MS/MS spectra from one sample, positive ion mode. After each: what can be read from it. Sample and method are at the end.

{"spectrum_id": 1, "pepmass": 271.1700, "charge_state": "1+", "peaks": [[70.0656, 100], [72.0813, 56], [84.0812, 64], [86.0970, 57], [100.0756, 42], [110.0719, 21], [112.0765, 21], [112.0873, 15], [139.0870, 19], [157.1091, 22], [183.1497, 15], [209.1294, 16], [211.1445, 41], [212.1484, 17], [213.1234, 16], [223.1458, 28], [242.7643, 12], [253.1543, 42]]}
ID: Low-mass fragments fit 86.0970 C5H12N+, 84.0812 C5H10N+, 72.0813 C4H10N+, 70.0656 C4H8N+. Possible markers: 86.0970 (leucine or isoleucine immonium), 84.0812 (lysine or pipecolate immonium), 70.0656 (proline immonium). tR 63 s.

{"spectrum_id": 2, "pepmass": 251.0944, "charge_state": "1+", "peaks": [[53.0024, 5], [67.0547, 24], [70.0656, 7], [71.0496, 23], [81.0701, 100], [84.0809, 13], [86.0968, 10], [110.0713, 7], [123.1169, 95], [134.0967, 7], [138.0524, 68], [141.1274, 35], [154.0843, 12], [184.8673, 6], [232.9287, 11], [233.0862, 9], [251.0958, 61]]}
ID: Low-mass fragments fit 141.1274 C9H17O+, 134.0967 C9H12N+, 123.1169 C9H15+, 110.0713 C5H8N3+, 86.0968 C5H12N+, 84.0809 C5H10N+, 81.0701 C6H9+, 71.0496 C4H7O+, 70.0656 C4H8N+, 67.0547 C5H7+. tR 70 s.

{"spectrum_id": 3, "pepmass": 322.1760, "charge_state": "1+", "peaks": [[60.0561, 5], [70.0656, 23, "C4H8N+"], [72.0813, 24, "C4H10N+"], [84.0810, 26, "C5H10N+"], [86.0965, 27, "C5H12N+"], [116.0840, 6], [120.0810, 100, "C8H10N+"], [130.0868, 6, "C6H12NO2+ (loss of C10H12N2O2)"], [162.0549, 6, "C9H8NO2+ (loss of C7H16N2O2)"], [209.0898, 8], [219.1489, 46, "C13H19N2O+ (loss of C3H5NO3)"], [322.1753, 38, "C16H24N3O4+ (precursor)"]]}
ID: [M+H]+ of C16H23N3O4; a weak lead is Phe-Val-Gly, CC(C)C(NC(=O)C(N)Cc1ccccc1)C(=O)NCC(=O)O or something close to it. Likely class: Polypeptides. tR 62 s.
Chance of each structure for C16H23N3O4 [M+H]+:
  Phe-Val-Gly, CC(C)C(NC(=O)C(N)Cc1ccccc1)C(=O)NCC(=O)O, p=0.69
  other, p=0.31

{"spectrum_id": 4, "pepmass": 286.1800, "charge_state": "1+", "peaks": [[70.0654, 53, "C4H8N+"], [72.0812, 21, "C4H10N+"], [84.0810, 48, "C5H10N+"], [86.0967, 42, "C5H12N+"], [98.0605, 11, "C5H8NO+ (loss of C13H16O)"], [110.0719, 9], [116.0709, 27, "C5H10NO2+ (loss of C13H14)"], [126.0913, 100, "C7H12NO+ (loss of C11H12O)"], [127.0870, 25], [127.0952, 7], [128.1071, 7, "C7H14NO+ (loss of C11H10O)"], [130.0865, 9, "C6H12NO2+ (loss of C12H12)"], [142.1232, 12, "C8H16NO+ (loss of C10H8O)"], [155.0819, 12], [173.0927, 22], [200.1281, 8], [239.1763, 20], [286.1830, 11, "C18H24NO2+ (precursor)"]]}
ID: Tentative composition C18H24NO2+. tR 56 s.

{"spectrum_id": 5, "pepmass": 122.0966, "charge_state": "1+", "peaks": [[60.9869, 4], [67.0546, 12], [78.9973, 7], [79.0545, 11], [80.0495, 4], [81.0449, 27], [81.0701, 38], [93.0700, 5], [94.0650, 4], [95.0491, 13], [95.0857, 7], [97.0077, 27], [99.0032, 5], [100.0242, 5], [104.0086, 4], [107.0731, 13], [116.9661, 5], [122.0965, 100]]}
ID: Composition C8H12N+; not identified further. tR 71 s.

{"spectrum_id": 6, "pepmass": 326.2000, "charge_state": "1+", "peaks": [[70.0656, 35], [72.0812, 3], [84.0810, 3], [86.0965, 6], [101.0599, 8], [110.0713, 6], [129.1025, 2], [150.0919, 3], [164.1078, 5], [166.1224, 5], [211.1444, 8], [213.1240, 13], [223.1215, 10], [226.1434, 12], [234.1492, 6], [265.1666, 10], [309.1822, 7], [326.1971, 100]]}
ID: Low-mass fragments fit 164.1078 C10H14NO+, 150.0919 C9H12NO+, 129.1025 C6H13N2O+, 110.0713 C5H8N3+, 101.0599 C5H9O2+, 86.0965 C5H12N+, 84.0810 C5H10N+, 72.0812 C4H10N+, 70.0656 C4H8N+. Possible markers: 110.0713 (histidine immonium), 86.0965 (leucine or isoleucine immonium), 70.0656 (proline immonium). tR 64 s.

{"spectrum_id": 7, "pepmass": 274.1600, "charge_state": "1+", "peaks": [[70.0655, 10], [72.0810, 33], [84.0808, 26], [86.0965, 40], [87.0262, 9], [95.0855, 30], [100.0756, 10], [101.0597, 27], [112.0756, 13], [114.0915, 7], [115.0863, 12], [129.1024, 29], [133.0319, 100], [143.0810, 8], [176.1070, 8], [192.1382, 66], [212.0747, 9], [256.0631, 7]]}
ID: Low-mass fragments fit 129.1024 C6H13N2O+, 115.0863 C5H11N2O+, 114.0915 C6H12NO+, 112.0756 C6H10NO+, 101.0597 C5H9O2+, 100.0756 C5H10NO+, 95.0855 C7H11+, 86.0965 C5H12N+, 84.0808 C5H10N+, 72.0810 C4H10N+, 70.0655 C4H8N+. Possible markers: 86.0965 (leucine or isoleucine immonium), 84.0808 (lysine or pipecolate immonium). tR 53 s.

{"spectrum_id": 8, "pepmass": 280.1400, "charge_state": "1+", "peaks": [[55.0548, 6, "C4H7+"], [84.0809, 5, "C5H10N+ (loss of C7H8N4O3)"], [101.0599, 7, "C5H9O2+ (loss of C7H9N5O)"], [117.0548, 9, "C5H9O3+ (loss of C7H9N5)"], [120.0807, 7, "C8H10N+ (loss of C4H8N4O3)"], [164.0932, 100, "C7H10N5+ (loss of C5H8O3)"], [166.0862, 5, "C9H12NO2+ (loss of C3H6N4O)"], [180.1020, 16, "C10H14NO2+ (loss of C2H4N4O)"]]}
ID: Tentatively N6-Ethyl-deoxyadenosine, CCNc1ncnc2c1ncn2C1CC(O)C(CO)O1 (C12H17N5O3, [M+H]+). Likely class: Purine nucleosides. tR 61 s.
Chance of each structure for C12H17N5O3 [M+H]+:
  N6-Ethyl-deoxyadenosine, CCNc1ncnc2c1ncn2C1CC(O)C(CO)O1, p=0.51
  other, p=0.49

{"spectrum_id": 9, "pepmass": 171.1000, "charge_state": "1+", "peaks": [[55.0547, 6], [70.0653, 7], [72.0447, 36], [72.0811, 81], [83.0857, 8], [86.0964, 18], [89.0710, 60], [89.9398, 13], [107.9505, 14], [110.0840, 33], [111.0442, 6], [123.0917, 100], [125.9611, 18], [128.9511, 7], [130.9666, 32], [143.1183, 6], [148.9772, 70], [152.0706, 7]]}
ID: Low-mass fragments fit 123.0917 C7H11N2+, 111.0442 C6H7O2+, 83.0857 C6H11+. tR 61 s.

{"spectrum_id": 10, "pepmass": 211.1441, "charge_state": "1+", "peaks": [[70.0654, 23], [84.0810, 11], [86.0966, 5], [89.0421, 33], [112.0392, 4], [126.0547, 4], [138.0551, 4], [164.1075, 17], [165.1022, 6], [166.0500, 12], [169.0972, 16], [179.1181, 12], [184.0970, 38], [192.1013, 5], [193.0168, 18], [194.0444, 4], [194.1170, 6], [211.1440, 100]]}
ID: Tentative composition C11H19N2O2+. tR 58 s.

{"spectrum_id": 11, "pepmass": 159.0918, "charge_state": "1+", "peaks": [[55.9350, 7], [70.0655, 9, "C4H8N+ (loss of C6H3N)"], [72.0811, 4], [72.9373, 5], [74.0603, 5], [84.0809, 6], [86.0601, 9], [87.0679, 7], [98.0965, 16], [113.9637, 9], [117.0571, 4], [128.9508, 5], [130.0653, 16, "C9H8N+ (loss of CH3N)"], [132.0808, 67, "C9H10N+ (loss of HCN)"], [140.1072, 9], [142.0652, 8, "C10H8N+ (loss of NH3)"], [146.9610, 4], [159.0917, 100, "C10H11N2+ (precursor)"]]}
ID: C10H11N2+; most likely C10H10N2 as [M+H]+. No structure assigned. tR 57 s.

{"spectrum_id": 12, "pepmass": 346.1977, "charge_state": "1+", "peaks": [[70.0656, 7, "C4H8N+"], [72.0811, 100, "C4H10N+"], [84.0810, 7, "C5H10N+"], [86.0966, 7, "C5H12N+"], [118.0864, 5, "C5H12NO2+"], [126.0916, 5, "C7H12NO+"], [150.0914, 5, "C9H12NO+ (loss of C6H16N2O5)"], [217.1544, 11, "C10H21N2O3+ (loss of C5H7NO3)"], [229.1186, 11, "C10H17N2O4+ (loss of C5H11NO2)"]]}
ID: C15H28N3O6+; most likely C15H27N3O6 as [M+H]+. No structure assigned. tR 72 s.

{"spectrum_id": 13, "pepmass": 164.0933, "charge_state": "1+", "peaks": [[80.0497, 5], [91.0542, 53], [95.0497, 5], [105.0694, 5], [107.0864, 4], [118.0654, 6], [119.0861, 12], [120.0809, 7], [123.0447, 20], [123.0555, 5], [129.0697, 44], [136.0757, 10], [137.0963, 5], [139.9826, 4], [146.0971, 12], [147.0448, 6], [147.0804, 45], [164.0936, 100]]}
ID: Low-mass fragments fit 136.0757 C8H10NO+, 123.0555 C6H7N2O+, 120.0809 C8H10N+, 119.0861 C9H11+, 118.0654 C8H8N+, 105.0694 C8H9+, 95.0497 C6H7O+, 91.0542 C7H7+. Possible markers: 136.0757 (tyrosine immonium), 91.0542 (benzyl or tropylium). tR 63 s.

{"spectrum_id": 14, "pepmass": 336.1894, "charge_state": "1+", "peaks": [[67.9621, 5], [70.0654, 27, "C4H8N+"], [84.0811, 48, "C5H10N+"], [86.0965, 13, "C5H12N+"], [112.1119, 10, "C7H14N+"], [116.0705, 26, "C5H10NO2+"], [130.0650, 9, "C9H8N+"], [130.0864, 11, "C6H12NO2+"], [136.0757, 7, "C8H10NO+"], [138.0527, 39, "C5H9NNaO2+ (loss of C10H18N2O2)"], [146.0601, 9, "C9H8NO+ (loss of C6H19N2NaO3)"], [159.1127, 9, "C7H15N2O2+ (loss of C8H12NNaO2)"], [188.0702, 25], [193.0966, 8, "C10H13N2O2+ (loss of C5H14NNaO2)"], [239.1365, 45, "C10H20N2NaO3+ (loss of C5H7NO)"], [287.0824, 7], [336.1895, 100, "C15H27N3NaO4+ (precursor)"]]}
ID: Tentative composition C15H27N3NaO4+. This ion alone may not settle the call. tR 53 s.

{"spectrum_id": 15, "pepmass": 252.0848, "charge_state": "1+", "peaks": [[55.0549, 7, "C4H7+ (loss of C6H8NNaO5)"], [70.0655, 6, "C4H8N+ (loss of C6H7NaO5)"], [81.0702, 32, "C6H9+ (loss of C4H6NNaO5)"], [83.0494, 7, "C5H7O+ (loss of C5H8NNaO4)"], [84.0810, 29, "C5H10N+ (loss of C5H5NaO5)"], [120.0806, 8, "C8H10N+ (loss of C2H5NaO5)"], [123.1167, 34], [138.0529, 75, "C5H9NNaO2+ (loss of C5H6O3)"], [152.1077, 10], [154.0842, 33, "C6H13NNaO2+ (loss of C4H2O3)"], [190.1224, 8], [214.0884, 6], [252.0848, 100, "C10H15NNaO5+ (precursor)"]]}
ID: Tentative composition C10H15NNaO5+. This ion alone may not settle the call. tR 68 s.

{"spectrum_id": 16, "pepmass": 253.1912, "charge_state": "1+", "peaks": [[60.0449, 6, "C2H6NO+ (loss of C12H19NO)"], [70.0653, 4, "C4H8N+ (loss of C10H17NO2)"], [71.0859, 2, "C5H11+ (loss of C9H14N2O2)"], [84.0812, 5, "C5H10N+ (loss of C9H15NO2)"], [101.0599, 2, "C5H9O2+ (loss of C9H16N2)"], [105.0700, 7, "C8H9+ (loss of C6H16N2O2)"], [110.0713, 2], [120.0809, 8, "C8H10N+ (loss of C6H15NO2)"], [123.0917, 7, "C7H11N2+ (loss of C7H14O2)"], [137.0457, 3], [154.0491, 2], [165.1029, 8, "C9H13N2O+ (loss of C5H12O)"], [166.0866, 8, "C9H12NO2+ (loss of C5H13N)"], [183.1127, 22, "C9H15N2O2+ (loss of C5H10)"], [193.1706, 9, "C12H21N2+ (loss of C2H4O2)"], [208.0969, 10], [236.1282, 8], [253.1913, 100, "C14H25N2O2+ (precursor)"]]}
ID: Tentative composition C14H25N2O2+. tR 57 s.
Chance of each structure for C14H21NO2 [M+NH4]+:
  2-(pentan-2-ylamino)-3-phenylpropanoic acid, CCCC(C)NC(Cc1ccccc1)C(=O)O, p=0.15
  other, p=0.85

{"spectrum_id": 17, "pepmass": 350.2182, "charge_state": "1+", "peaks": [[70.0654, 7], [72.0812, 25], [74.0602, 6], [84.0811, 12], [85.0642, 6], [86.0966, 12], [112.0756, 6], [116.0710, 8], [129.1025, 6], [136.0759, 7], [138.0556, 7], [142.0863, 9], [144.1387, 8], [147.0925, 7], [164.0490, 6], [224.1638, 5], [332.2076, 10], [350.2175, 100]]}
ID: Losses from the precursor: H2O to 332.2076. Tentative formulas, best first: C17H28N5O3+ (score 0.58, explains 92%); C16H32NO7+ (score 0.42, explains 82%). Top candidate: [M+H]+ of C17H27N5O3. If C17H28N5O3+: fragments: 332.2076 C17H26N5O2+, 224.1638 C13H22NO2+, 147.0925 C9H11N2+, 144.1387 C8H18NO+, 142.0863 C7H12NO2+, 138.0556 C7H8NO2+, 136.0759 C8H10NO+, 129.1025 C6H13N2O+, 116.0710 C5H10NO2+, 112.0756 C6H10NO+, 86.0966 C5H12N+, 85.0642 C5H9O+, 84.0811 C5H10N+, 74.0602 C3H8NO+, 72.0812 C4H10N+, 70.0654 C4H8N+. tR 62 s.

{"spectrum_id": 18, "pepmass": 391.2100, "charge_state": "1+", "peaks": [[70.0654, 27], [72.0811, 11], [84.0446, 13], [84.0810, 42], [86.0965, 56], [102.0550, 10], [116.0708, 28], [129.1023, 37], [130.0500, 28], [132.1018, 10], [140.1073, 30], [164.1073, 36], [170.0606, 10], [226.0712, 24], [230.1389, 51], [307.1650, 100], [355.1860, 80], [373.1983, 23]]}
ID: Low-mass fragments fit 164.1073 C10H14NO+, 140.1073 C8H14NO+, 132.1018 C6H14NO2+, 130.0500 C5H8NO3+, 129.1023 C6H13N2O+, 116.0708 C5H10NO2+, 102.0550 C4H8NO2+, 86.0965 C5H12N+, 84.0810 C5H10N+, 84.0446 C4H6NO+, 72.0811 C4H10N+, 70.0654 C4H8N+. Possible markers: 86.0965 (leucine or isoleucine immonium), 84.0810 (lysine or pipecolate immonium), 70.0654 (proline immonium). tR 59 s.

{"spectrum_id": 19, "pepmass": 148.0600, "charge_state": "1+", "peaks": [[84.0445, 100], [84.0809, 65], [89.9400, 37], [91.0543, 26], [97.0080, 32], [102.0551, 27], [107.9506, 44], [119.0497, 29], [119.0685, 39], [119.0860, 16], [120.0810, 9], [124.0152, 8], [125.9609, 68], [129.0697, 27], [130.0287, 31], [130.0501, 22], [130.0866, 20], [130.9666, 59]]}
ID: Tentatively glutamic acid, NC(CCC(=O)O)C(=O)O (C5H9NO4, [M+H]+). tR 60 s.

{"spectrum_id": 20, "pepmass": 334.1975, "charge_state": "1+", "peaks": [[70.0654, 9, "C4H8N+"], [74.0604, 43, "C3H8NO+"], [84.0447, 17, "C4H6NO+"], [84.0810, 22, "C5H10N+"], [86.0966, 30, "C5H12N+"], [112.0758, 17, "C6H10NO+"], [120.0808, 8, "C8H10N+"], [130.0862, 100, "C6H12NO2+"], [132.1018, 9, "C6H14NO2+"], [157.0975, 34, "C7H13N2O2+ (loss of C7H15NO4)"], [159.0768, 6, "C6H11N2O3+ (loss of C8H17NO3)"], [159.0915, 7, "C10H11N2+ (loss of C4H17NO6)"], [175.1076, 60, "C7H15N2O3+ (loss of C7H13NO3)"], [185.0926, 7, "C8H13N2O3+ (loss of C6H15NO3)"], [203.1025, 43, "C8H15N2O4+ (loss of C6H13NO2)"], [233.1499, 20, "C10H21N2O4+ (loss of C4H7NO2)"], [272.1606, 26, "C12H22N3O4+ (loss of C2H6O2)"], [317.1132, 7]]}
ID: [M+H]+ of C14H27N3O6; a weak lead is Thr-Thr-Leu, CC(C)CC(NC(=O)C(NC(=O)C(N)C(C)O)C(C)O)C(=O)O or something close to it. Likely class: Polypeptides. tR 61 s.
Chance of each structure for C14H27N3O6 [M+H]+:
  Thr-Thr-Leu, CC(C)CC(NC(=O)C(NC(=O)C(N)C(C)O)C(C)O)C(=O)O, p=0.15
  Thr-Thr-Ile, CCC(C)C(NC(=O)C(NC(=O)C(N)C(C)O)C(C)O)C(=O)O, p=0.11
  other, p=0.74

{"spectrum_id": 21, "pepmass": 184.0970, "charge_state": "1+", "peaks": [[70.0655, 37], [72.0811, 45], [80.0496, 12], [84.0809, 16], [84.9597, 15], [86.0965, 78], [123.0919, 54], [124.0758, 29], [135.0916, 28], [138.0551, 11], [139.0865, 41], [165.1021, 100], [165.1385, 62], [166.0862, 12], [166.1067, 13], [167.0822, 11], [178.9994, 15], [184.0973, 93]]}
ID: Composition C9H14NO3+; not identified further. Possibly formed in the source. tR 63 s.

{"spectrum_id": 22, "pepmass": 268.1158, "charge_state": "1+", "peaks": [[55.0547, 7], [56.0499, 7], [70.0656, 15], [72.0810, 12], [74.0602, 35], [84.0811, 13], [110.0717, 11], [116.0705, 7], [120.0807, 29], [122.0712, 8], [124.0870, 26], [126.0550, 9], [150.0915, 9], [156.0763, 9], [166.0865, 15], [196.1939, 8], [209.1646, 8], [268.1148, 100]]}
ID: Low-mass fragments fit 126.0550 C6H8NO2+, 124.0870 C6H10N3+, 122.0712 C6H8N3+, 120.0807 C8H10N+, 116.0705 C5H10NO2+, 84.0811 C5H10N+, 74.0602 C3H8NO+, 72.0810 C4H10N+, 70.0656 C4H8N+, 56.0499 C3H6N+, 55.0547 C4H7+. Possible markers: 120.0807 (phenylalanine immonium), 84.0811 (lysine or pipecolate immonium), 70.0656 (proline immonium). tR 65 s.

{"spectrum_id": 23, "pepmass": 295.1654, "charge_state": "1+", "peaks": [[70.0655, 7, "C4H8N+"], [84.0446, 10, "C4H6NO+"], [84.0808, 15, "C5H10N+"], [86.0965, 100, "C5H12N+"], [91.0544, 4, "C7H7+"], [101.0597, 9, "C5H9O2+ (loss of C10H14N2O2)"], [120.0808, 31, "C8H10N+ (loss of C7H13NO4)"], [166.0863, 19, "C9H12NO2+ (loss of C6H11NO2)"], [177.1029, 4, "C10H13N2O+ (loss of C5H10O3)"], [231.1133, 10, "C13H15N2O2+ (loss of C2H8O2)"], [248.1283, 7, "C14H18NO3+ (loss of CH5NO)"], [276.1228, 8], [295.1660, 40, "C15H23N2O4+ (precursor)"]]}
ID: Likely H-Leu-Tyr-OH, CC(C)CC(N)C(=O)NC(Cc1ccc(O)cc1)C(=O)O or a close isomer (C15H22N2O4, [M+H]+). tR 61 s.

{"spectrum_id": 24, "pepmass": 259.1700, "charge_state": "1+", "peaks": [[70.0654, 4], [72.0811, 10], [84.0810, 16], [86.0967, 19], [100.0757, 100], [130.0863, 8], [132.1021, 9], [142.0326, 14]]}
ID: Low-mass fragments fit 86.0967 C5H12N+, 84.0810 C5H10N+, 72.0811 C4H10N+. Possible markers: 86.0967 (leucine or isoleucine immonium), 84.0810 (lysine or pipecolate immonium). tR 71 s.

{"spectrum_id": 25, "pepmass": 374.2290, "charge_state": "1+", "peaks": [[84.0810, 5, "C5H10N+"], [86.0966, 100, "C5H12N+"], [147.0766, 5, "C5H11N2O3+"], [148.0605, 6, "C5H10NO4+"], [199.1805, 41, "C11H23N2O+ (loss of C6H9NO5)"], [227.1757, 15, "C12H23N2O2+ (loss of C5H9NO4)"], [261.1458, 4, "C11H21N2O5+ (loss of C6H11NO)"]]}
ID: [M+H]+ of C17H31N3O6; a weak lead is Ile-Ile-Glu, CCC(C)C(N)C(=O)NC(C(=O)NC(CCC(=O)O)C(=O)O)C(C)CC or something close to it. tR 69 s.
Chance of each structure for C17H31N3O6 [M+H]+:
  Ile-Ile-Glu, CCC(C)C(N)C(=O)NC(C(=O)NC(CCC(=O)O)C(=O)O)C(C)CC, p=0.17
  Leu-Leu-Glu, CC(C)CC(N)C(=O)NC(CC(C)C)C(=O)NC(CCC(=O)O)C(=O)O, p=0.10
  Ile-Leu-Glu, CCC(C)C(N)C(=O)NC(CC(C)C)C(=O)NC(CCC(=O)O)C(=O)O, p=0.07
  Leu-Ile-Glu, CCC(C)C(NC(=O)C(N)CC(C)C)C(=O)NC(CCC(=O)O)C(=O)O, p=0.05
  other, p=0.61

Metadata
Sample origin: Mus musculus
Instrument: Q Exactive
Preparation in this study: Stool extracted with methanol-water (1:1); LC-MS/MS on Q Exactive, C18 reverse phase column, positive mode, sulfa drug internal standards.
Strain: C57BL/6N
Time: necropsy
Sleep: sleep deprivation
Latitude and longitude as deposited: 42.06 N, 87.67 W
Material: stool
Treatment: MV
Method: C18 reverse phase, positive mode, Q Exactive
Extract: methanol-water (1:1)
Data set: ONR Primary - Stool
